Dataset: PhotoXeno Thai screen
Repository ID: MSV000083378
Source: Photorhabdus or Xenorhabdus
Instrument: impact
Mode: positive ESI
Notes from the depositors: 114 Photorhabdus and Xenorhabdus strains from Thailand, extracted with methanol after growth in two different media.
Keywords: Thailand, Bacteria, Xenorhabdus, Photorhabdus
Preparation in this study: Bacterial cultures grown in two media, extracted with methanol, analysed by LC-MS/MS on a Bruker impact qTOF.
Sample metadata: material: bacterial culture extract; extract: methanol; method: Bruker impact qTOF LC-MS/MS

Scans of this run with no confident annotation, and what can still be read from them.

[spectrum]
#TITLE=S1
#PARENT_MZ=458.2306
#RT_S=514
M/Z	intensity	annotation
102.066	71
115.074	19	C6H11O2+
117.068	52	C9H9+
124.080	40
133.085	49	C6H13O3+
135.090	25
143.085	23	C11H11+
144.076	18
146.093	28
177.112	28	C8H17O4+
179.082	30	C7H16O3P+
227.087	21	C18H11+
243.176	17
305.254	23
317.212	100	C20H29O3+
318.218	41	C16H33NO3P+
437.281	33
455.313	18
Annotation: Best ion formula, uncertain: C22H37NO7P+. A better scan would help confirm this. Confidence 0.66.

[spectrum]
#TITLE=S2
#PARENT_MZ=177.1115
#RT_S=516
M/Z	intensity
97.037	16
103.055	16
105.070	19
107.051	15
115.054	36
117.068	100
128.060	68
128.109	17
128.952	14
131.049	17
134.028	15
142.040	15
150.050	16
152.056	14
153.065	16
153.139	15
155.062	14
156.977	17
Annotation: No formula scored well. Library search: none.

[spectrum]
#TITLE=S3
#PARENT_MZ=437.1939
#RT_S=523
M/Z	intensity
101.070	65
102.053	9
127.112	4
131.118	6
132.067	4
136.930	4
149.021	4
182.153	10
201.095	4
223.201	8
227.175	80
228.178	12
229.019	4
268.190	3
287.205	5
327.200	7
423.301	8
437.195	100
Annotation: Best ion formula, uncertain: C24H30NaO6+. Another ion of the same compound would help confirm this.

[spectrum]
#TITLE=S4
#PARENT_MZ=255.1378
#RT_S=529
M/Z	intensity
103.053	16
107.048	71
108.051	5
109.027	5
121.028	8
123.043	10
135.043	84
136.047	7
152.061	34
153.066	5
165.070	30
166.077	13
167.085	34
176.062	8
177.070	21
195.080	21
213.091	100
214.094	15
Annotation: Probably not a sample metabolite as such: calcium adduct ion, CaC14H24Na+. Confidence 0.52.

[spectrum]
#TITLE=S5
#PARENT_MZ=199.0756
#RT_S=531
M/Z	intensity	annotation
115.052	83	C9H7+
117.070	74	C9H9+
118.076	20
127.053	31	C10H7+
128.061	45
129.068	57	C10H9+
141.069	20	C11H9+
142.076	29
151.052	25	C12H7+
152.062	100
153.068	63	C12H9+
154.074	25
155.085	22	C12H11+
165.071	51
166.075	23
169.063	26	C12H9O+
181.067	45
199.075	29	C13H11O2+ (precursor)
Annotation: Best ion formula, uncertain: C13H11O2+. A better scan would help confirm this. Confidence 0.80.

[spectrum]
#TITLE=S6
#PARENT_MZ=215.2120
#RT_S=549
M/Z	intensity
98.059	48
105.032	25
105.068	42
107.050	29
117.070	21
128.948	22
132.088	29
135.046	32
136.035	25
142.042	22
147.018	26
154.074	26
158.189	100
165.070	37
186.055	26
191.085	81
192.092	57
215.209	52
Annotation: Fragments with one fitting formula: 158.189 C10H24N+. No formula scored well. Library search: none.

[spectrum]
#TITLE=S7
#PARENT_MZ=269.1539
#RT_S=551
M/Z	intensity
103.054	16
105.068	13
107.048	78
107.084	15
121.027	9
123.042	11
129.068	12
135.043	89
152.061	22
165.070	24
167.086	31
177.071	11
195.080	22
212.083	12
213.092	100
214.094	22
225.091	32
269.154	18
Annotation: Probably not a sample metabolite as such: calcium adduct ion, CaC15H26Na+. Confidence 0.51.

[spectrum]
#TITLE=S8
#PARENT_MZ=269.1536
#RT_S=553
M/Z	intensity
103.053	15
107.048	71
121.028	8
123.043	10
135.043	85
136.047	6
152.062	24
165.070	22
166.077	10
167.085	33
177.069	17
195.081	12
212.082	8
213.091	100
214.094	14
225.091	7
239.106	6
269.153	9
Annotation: Probably not a sample metabolite as such: calcium adduct ion, CaC15H26Na+. Confidence 0.51.
